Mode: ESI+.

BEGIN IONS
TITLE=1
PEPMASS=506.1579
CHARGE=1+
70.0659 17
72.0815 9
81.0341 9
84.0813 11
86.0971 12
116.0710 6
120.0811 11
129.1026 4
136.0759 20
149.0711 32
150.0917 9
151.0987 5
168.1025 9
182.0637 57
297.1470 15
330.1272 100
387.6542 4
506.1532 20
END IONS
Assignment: Ion C23H28N3O8S+, likely [M+H]+ of C23H27N3O8S; structure open. Class: Benzimidazoles. Confidence 0.74. tR 157 s.
Peak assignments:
  330.1272 C17H20N3O2S+ (loss of C6H8O6)
  297.1470 C17H19N3O2+•
  182.0637 C9H12NOS+
  168.1025 C9H14NO2+
  150.0917 C9H12NO+
  149.0711 C8H9N2O+
  136.0759 C8H10NO+
  129.1026 C6H13N2O+
  120.0811 C8H10N+
  116.0710 C5H10NO2+
  86.0971 C5H12N+
  84.0813 C5H10N+
  81.0341 C5H5O+
  72.0815 C4H10N+
  70.0659 C4H8N+

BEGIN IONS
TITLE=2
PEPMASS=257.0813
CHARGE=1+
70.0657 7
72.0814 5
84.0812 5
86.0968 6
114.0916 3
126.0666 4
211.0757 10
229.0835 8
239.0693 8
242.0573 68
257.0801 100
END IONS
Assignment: Mass differences fit CH2O2 to 211.0757. Small ions: 126.0666 C5H8N3O+, 86.0968 C5H12N+, 84.0812 C5H10N+, 72.0814 C4H10N+, 70.0657 C4H8N+. No confident formula. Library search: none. tR 152 s.

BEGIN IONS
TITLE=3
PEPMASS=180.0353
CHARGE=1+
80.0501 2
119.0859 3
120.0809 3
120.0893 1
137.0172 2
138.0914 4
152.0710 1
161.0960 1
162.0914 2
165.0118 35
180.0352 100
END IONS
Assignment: No confident formula. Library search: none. tR 157 s.

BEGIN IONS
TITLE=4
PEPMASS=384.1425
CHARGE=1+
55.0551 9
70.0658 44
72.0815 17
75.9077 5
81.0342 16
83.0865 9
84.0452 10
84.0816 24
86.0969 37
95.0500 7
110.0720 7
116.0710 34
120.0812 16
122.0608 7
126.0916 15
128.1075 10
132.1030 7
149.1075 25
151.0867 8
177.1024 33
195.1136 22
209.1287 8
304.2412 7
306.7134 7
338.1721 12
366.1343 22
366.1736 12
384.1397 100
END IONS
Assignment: Small ions: 151.0867 C8H11N2O+, 149.1075 C9H13N2+, 128.1075 C7H14NO+, 126.0916 C7H12NO+, 122.0608 C7H8NO+, 120.0812 C8H10N+, 116.0710 C5H10NO2+, 95.0500 C6H7O+, 86.0969 C5H12N+, 84.0816 C5H10N+, 84.0452 C4H6NO+, 81.0342 C5H5O+, 72.0815 C4H10N+, 70.0658 C4H8N+. Often a marker: 120.0812 (phenylalanine immonium), 86.0969 (leucine or isoleucine immonium), 84.0816 (lysine or pipecolate immonium); isomers are possible. No confident formula. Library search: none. tR 167 s.

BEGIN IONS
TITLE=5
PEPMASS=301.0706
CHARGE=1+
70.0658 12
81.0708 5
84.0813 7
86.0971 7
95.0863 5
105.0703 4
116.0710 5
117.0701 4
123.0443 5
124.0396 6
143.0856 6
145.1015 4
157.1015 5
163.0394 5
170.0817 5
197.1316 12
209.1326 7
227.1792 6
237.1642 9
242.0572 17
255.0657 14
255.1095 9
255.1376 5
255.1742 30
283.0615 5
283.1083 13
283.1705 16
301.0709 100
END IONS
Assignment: Mass differences fit H2O to 283.0615, CH2O2 to 255.0657. Small ions: 170.0817 C8H12NO3+, 143.0856 C11H11+, 124.0396 C6H6NO2+, 123.0443 C7H7O2+, 117.0701 C9H9+, 116.0710 C5H10NO2+, 105.0703 C8H9+, 95.0863 C7H11+, 86.0971 C5H12N+, 84.0813 C5H10N+, 81.0708 C6H9+, 70.0658 C4H8N+. Often a marker: 86.0971 (leucine or isoleucine immonium), 84.0813 (lysine or pipecolate immonium), 70.0658 (proline immonium); isomers are possible. No confident formula. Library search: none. tR 164 s.

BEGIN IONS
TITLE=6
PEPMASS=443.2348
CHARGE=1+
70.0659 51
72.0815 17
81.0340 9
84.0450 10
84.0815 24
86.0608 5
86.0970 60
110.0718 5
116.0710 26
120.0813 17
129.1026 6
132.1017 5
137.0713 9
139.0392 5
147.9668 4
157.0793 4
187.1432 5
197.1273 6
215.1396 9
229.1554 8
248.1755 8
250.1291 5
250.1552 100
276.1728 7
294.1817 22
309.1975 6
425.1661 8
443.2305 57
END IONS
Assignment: Small ions: 139.0392 C7H7O3+, 137.0713 C7H9N2O+, 129.1026 C6H13N2O+, 120.0813 C8H10N+, 116.0710 C5H10NO2+, 86.0970 C5H12N+, 86.0608 C4H8NO+, 84.0815 C5H10N+, 84.0450 C4H6NO+, 81.0340 C5H5O+, 72.0815 C4H10N+, 70.0659 C4H8N+. Often a marker: 120.0813 (phenylalanine immonium), 86.0970 (leucine or isoleucine immonium), 84.0815 (lysine or pipecolate immonium); isomers are possible. No confident formula. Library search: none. tR 162 s.

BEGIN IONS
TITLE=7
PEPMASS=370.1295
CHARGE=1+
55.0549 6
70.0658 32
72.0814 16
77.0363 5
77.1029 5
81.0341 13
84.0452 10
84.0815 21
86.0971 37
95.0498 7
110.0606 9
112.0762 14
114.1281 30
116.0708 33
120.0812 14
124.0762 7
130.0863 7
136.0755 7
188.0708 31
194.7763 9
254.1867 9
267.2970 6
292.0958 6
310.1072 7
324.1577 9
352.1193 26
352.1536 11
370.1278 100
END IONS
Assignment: Mass differences fit H2O to 352.1193. Candidate ion formulas, none certain: C20H20NO6+ 0.60. If right, neutral C20H19NO6, [M+H]+. If C20H20NO6+: fragments: 352.1193 C20H18NO5+, 310.1072 C18H16NO4+, 188.0708 C11H10NO2+, 136.0755 C8H10NO+, 130.0863 C6H12NO2+, 124.0762 C7H10NO+, 120.0812 C8H10N+, 116.0708 C5H10NO2+, 112.0762 C6H10NO+, 110.0606 C6H8NO+, 95.0498 C6H7O+, 86.0971 C5H12N+, 84.0815 C5H10N+, 84.0452 C4H6NO+, 81.0341 C5H5O+, 72.0814 C4H10N+, 70.0658 C4H8N+, 55.0549 C4H7+. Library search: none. tR 166 s.

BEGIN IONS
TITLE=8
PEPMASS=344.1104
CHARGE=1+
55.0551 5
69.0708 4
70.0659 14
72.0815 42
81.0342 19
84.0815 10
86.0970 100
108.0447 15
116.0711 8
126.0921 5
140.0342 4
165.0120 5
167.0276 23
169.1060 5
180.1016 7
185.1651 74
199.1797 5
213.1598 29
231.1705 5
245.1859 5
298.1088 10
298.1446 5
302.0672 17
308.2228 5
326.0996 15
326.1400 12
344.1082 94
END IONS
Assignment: Mass differences fit H2O to 326.0996. Small ions: 116.0711 C5H10NO2+, 108.0447 C6H6NO+, 86.0970 C5H12N+, 84.0815 C5H10N+, 81.0342 C5H5O+, 72.0815 C4H10N+, 70.0659 C4H8N+. Often a marker: 86.0970 (leucine or isoleucine immonium); isomers are possible. Candidate ion formulas, none certain: C14H22N3O3S2+ 0.16. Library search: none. tR 163 s.

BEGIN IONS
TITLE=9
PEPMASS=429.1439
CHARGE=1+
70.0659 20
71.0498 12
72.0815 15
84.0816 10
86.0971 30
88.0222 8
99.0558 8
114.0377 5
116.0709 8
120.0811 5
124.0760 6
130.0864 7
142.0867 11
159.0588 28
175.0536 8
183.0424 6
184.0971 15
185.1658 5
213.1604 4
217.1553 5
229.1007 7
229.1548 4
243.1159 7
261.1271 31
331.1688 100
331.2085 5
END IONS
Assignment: Tentative composition C15H30N2O8PS+. Confidence 0.68. tR 158 s.
Peak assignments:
  331.1688 C15H27N2O4S+ (loss of H3PO4)
  261.1271 C11H21N2O3S+ (loss of C4H9O5P)
  229.1548 C11H21N2O3+ (loss of C4H9O5PS)
  229.1007 C10H17N2O2S+
  217.1553 C10H21N2O3+
  213.1604 C11H21N2O2+
  185.1658 C10H21N2O+
  184.0971 C9H14NO3+
  183.0424 C5H12O5P+
  175.0536 C6H11N2O2S+
  159.0588 C6H11N2OS+
  142.0867 C7H12NO2+
  130.0864 C6H12NO2+
  124.0760 C7H10NO+
  120.0811 C8H10N+
  116.0709 C5H10NO2+
  114.0377 C5H8NS+
  99.0558 C4H7N2O+
  88.0222 C3H6NS+
  86.0971 C5H12N+
  84.0816 C5H10N+
  72.0815 C4H10N+
  71.0498 C4H7O+
  70.0659 C4H8N+
Structure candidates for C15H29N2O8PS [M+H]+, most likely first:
  butanoyl-4'-phosphopantetheine, CCCC(=O)SCCNC(=O)CCNC(=O)C(O)C(C)(C)COP(=O)(O)O (0.23)
  not listed (0.77)

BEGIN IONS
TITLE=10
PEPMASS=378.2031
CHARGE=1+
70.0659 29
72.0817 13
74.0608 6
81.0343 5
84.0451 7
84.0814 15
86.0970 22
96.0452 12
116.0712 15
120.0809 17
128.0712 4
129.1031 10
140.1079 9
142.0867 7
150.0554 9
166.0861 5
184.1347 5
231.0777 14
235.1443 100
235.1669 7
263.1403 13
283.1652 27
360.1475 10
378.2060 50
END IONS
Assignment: Small ions: 142.0867 C7H12NO2+, 140.1079 C8H14NO+, 129.1031 C6H13N2O+, 120.0809 C8H10N+, 116.0712 C5H10NO2+, 96.0452 C5H6NO+, 86.0970 C5H12N+, 84.0814 C5H10N+, 84.0451 C4H6NO+, 81.0343 C5H5O+, 74.0608 C3H8NO+, 70.0659 C4H8N+. Often a marker: 120.0809 (phenylalanine immonium), 86.0970 (leucine or isoleucine immonium), 70.0659 (proline immonium); isomers are possible. No confident formula. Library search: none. tR 152 s.

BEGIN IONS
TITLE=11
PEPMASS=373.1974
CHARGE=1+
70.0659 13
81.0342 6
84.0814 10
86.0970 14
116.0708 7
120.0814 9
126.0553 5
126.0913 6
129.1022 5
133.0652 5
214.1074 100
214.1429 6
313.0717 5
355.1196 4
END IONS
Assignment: Small ions: 126.0553 C6H8NO2+, 120.0814 C8H10N+, 116.0708 C5H10NO2+, 86.0970 C5H12N+, 84.0814 C5H10N+, 81.0342 C5H5O+, 70.0659 C4H8N+. Candidate ion formulas, none certain: C17H29N2O7+ 0.12. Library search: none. tR 166 s.

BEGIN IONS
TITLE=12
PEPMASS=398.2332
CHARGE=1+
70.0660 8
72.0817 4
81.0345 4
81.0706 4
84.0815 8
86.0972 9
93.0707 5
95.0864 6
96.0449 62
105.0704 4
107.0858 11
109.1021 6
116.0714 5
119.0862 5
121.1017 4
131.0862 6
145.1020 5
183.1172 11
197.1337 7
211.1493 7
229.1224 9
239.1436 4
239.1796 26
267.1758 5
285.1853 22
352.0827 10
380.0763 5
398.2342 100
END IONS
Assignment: Tentative composition C24H32NO4+. Confidence 0.56. tR 161 s.
Peak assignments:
  398.2342 precursor
  285.1853 C19H25O2+ (loss of C5H7NO2)
  267.1758 C19H23O+ (loss of C5H9NO3)
  239.1796 C18H23+ (loss of C6H9NO4)
  239.1436 C17H19O+ (loss of C7H13NO3)
  229.1224 C15H17O2+ (loss of C9H15NO2)
  211.1493 C16H19+ (loss of C8H13NO4)
  197.1337 C15H17+
  183.1172 C14H15+
  145.1020 C11H13+
  131.0862 C10H11+
  121.1017 C9H13+
  119.0862 C9H11+
  116.0714 C5H10NO2+
  109.1021 C8H13+
  107.0858 C8H11+
  105.0704 C8H9+
  96.0449 C5H6NO+
  95.0864 C7H11+
  93.0707 C7H9+
  86.0972 C5H12N+
  84.0815 C5H10N+
  81.0706 C6H9+
  81.0345 C5H5O+
  72.0817 C4H10N+
  70.0660 C4H8N+

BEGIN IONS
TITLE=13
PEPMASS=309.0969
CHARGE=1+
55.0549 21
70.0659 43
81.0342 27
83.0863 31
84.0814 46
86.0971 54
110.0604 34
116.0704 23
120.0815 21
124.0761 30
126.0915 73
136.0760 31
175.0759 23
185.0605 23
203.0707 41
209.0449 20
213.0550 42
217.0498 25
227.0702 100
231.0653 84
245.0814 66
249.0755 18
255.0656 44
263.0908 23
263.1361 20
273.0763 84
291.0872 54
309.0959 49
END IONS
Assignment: Mass differences fit H2O to 291.0872, 2 H2O to 273.0763, 3 H2O to 255.0656, CH2O2 + H2O to 245.0814. Small ions: 136.0760 C8H10NO+, 126.0915 C7H12NO+, 124.0761 C7H10NO+, 120.0815 C8H10N+, 116.0704 C5H10NO2+, 110.0604 C6H8NO+, 86.0971 C5H12N+, 84.0814 C5H10N+, 83.0863 C6H11+, 81.0342 C5H5O+, 70.0659 C4H8N+, 55.0549 C4H7+. Often a marker: 136.0760 (tyrosine immonium), 120.0815 (phenylalanine immonium), 86.0971 (leucine or isoleucine immonium); isomers are possible. No confident formula. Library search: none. tR 162 s.

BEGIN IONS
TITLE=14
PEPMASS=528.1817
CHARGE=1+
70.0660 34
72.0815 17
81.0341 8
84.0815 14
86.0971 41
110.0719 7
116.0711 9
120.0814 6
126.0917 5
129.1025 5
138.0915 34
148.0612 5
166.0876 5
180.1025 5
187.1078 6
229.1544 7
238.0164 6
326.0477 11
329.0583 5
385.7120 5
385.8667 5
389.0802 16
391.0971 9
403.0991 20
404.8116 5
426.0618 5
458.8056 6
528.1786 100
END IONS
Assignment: Small ions: 138.0915 C8H12NO+, 129.1025 C6H13N2O+, 126.0917 C7H12NO+, 120.0814 C8H10N+, 116.0711 C5H10NO2+, 86.0971 C5H12N+, 84.0815 C5H10N+, 81.0341 C5H5O+, 72.0815 C4H10N+, 70.0660 C4H8N+. Often a marker: 120.0814 (phenylalanine immonium), 86.0971 (leucine or isoleucine immonium), 84.0815 (lysine or pipecolate immonium); isomers are possible. No confident formula. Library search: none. tR 161 s.

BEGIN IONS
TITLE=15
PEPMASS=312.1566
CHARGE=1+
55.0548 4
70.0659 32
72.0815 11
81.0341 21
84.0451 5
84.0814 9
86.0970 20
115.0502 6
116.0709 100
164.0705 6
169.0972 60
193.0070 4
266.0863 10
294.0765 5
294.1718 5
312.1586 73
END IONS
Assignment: Small ions: 116.0709 C5H10NO2+, 115.0502 C4H7N2O2+, 86.0970 C5H12N+, 84.0814 C5H10N+, 81.0341 C5H5O+, 72.0815 C4H10N+, 70.0659 C4H8N+. Often a marker: 86.0970 (leucine or isoleucine immonium), 70.0659 (proline immonium); isomers are possible. Candidate ion formulas, none certain: C14H22N3O5+ 0.10. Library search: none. tR 156 s.

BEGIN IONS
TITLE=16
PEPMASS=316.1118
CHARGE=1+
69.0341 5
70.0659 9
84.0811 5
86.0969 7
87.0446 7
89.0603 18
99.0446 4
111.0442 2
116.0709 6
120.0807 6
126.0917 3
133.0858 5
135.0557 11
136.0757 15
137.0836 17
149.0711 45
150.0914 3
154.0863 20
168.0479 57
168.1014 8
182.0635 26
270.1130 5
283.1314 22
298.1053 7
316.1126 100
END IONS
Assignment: Small ions: 136.0757 C8H10NO+, 126.0917 C7H12NO+, 120.0807 C8H10N+, 116.0709 C5H10NO2+, 99.0446 C5H7O2+, 89.0603 C4H9O2+, 87.0446 C4H7O2+, 86.0969 C5H12N+, 84.0811 C5H10N+, 70.0659 C4H8N+, 69.0341 C4H5O+. Often a marker: 136.0757 (tyrosine immonium), 89.0603 (polyethylene glycol unit), 70.0659 (proline immonium); isomers are possible. Candidate ion formulas, none certain: C16H18N3O2S+ 0.45. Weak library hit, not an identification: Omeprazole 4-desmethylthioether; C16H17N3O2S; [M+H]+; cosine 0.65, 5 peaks. tR 167 s.

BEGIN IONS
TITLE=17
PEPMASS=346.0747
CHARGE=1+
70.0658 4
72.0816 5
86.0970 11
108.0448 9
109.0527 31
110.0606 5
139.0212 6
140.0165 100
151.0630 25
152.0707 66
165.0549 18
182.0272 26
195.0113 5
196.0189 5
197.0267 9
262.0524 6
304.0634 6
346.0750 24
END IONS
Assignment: Ion C17H16NO5S+, likely [M+H]+ of C17H15NO5S; structure open. Confidence 0.82. tR 159 s.
Peak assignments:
  346.0750 precursor
  304.0634 C15H14NO4S+ (loss of C2H2O)
  197.0267 C9H9O3S+ (loss of C8H7NO2)
  195.0113 C9H7O3S+ (loss of C8H9NO2)
  182.0272 C8H8NO2S+ (loss of C9H8O3)
  165.0549 C9H9O3+ (loss of C8H7NO2S)
  152.0707 C8H10NO2+ (loss of C9H6O3S)
  151.0630 C8H9NO2+•
  140.0165 C6H6NOS+
  139.0212 C7H7OS+
  110.0606 C6H8NO+
  109.0527 C6H7NO+•
  108.0448 C6H6NO+
  70.0658 C4H8N+

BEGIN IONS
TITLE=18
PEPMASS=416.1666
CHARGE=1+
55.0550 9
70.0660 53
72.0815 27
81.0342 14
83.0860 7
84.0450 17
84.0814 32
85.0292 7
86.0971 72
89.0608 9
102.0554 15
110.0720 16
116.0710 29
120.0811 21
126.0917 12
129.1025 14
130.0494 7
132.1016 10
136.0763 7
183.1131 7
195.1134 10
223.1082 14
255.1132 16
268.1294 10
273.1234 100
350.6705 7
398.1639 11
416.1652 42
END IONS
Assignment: Small ions: 136.0763 C8H10NO+, 129.1025 C6H13N2O+, 126.0917 C7H12NO+, 120.0811 C8H10N+, 116.0710 C5H10NO2+, 102.0554 C4H8NO2+, 86.0971 C5H12N+, 85.0292 C4H5O2+, 84.0814 C5H10N+, 84.0450 C4H6NO+, 83.0860 C6H11+, 81.0342 C5H5O+, 72.0815 C4H10N+, 70.0660 C4H8N+, 55.0550 C4H7+. Often a marker: 120.0811 (phenylalanine immonium), 86.0971 (leucine or isoleucine immonium), 84.0814 (lysine or pipecolate immonium); isomers are possible. Candidate ion formulas, none certain: C17H26N3O9+ 0.43. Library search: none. tR 153 s.

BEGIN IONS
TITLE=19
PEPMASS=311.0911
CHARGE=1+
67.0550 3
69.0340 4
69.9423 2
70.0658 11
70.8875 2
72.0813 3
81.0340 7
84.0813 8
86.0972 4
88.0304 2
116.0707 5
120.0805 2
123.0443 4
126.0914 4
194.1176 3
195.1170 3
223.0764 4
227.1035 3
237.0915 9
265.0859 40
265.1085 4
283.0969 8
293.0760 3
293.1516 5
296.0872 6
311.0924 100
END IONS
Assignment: Mass differences fit CO to 283.0969, CH2O2 to 265.0859, C2H2O3 to 237.0915. Small ions: 126.0914 C7H12NO+, 123.0443 C7H7O2+, 120.0805 C8H10N+, 116.0707 C5H10NO2+, 86.0972 C5H12N+, 84.0813 C5H10N+, 81.0340 C5H5O+, 72.0813 C4H10N+, 70.0658 C4H8N+, 69.0340 C4H5O+, 67.0550 C5H7+. Often a marker: 84.0813 (lysine or pipecolate immonium), 70.0658 (proline immonium); isomers are possible. Candidate ion formulas, none certain: C10H19N2O7S+ 0.11. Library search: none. tR 158 s.

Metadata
Organism or sample type: Homo sapiens
Mass spectrometer: Q Exactive
Study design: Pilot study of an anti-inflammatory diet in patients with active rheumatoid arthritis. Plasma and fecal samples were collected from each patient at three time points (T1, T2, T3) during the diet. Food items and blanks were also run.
Sample: extract: methanol-water (1:1); method: C18 reverse phase, ESI positive, Q Exactive; treatment: anti-inflammatory diet; time: visit T1; material: feces; clinical group: rheumatoid arthritis
Data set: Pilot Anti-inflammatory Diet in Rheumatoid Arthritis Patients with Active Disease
